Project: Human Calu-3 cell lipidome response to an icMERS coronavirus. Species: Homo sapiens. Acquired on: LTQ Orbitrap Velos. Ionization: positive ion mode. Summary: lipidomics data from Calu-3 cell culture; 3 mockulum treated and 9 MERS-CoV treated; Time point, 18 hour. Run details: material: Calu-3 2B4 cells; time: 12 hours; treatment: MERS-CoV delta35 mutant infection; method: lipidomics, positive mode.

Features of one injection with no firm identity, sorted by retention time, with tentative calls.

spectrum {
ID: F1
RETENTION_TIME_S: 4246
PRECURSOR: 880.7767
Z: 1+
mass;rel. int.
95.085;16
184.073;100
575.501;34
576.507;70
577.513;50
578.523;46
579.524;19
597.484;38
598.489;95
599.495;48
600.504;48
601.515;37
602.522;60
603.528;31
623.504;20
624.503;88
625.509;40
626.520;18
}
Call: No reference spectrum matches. No formula scored well. By mass alone: 95.085 C7H11+.

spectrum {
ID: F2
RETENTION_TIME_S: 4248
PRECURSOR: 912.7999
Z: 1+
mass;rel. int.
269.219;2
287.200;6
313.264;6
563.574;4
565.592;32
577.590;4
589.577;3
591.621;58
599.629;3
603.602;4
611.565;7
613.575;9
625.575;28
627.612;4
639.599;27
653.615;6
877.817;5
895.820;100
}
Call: Ion formula C58H106NO6+; adduct and structure open. This scan alone may not settle the call.

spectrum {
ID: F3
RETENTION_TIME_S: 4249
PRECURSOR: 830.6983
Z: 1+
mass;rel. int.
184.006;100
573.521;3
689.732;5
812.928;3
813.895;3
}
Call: Tentative composition C48H97NO7P+.
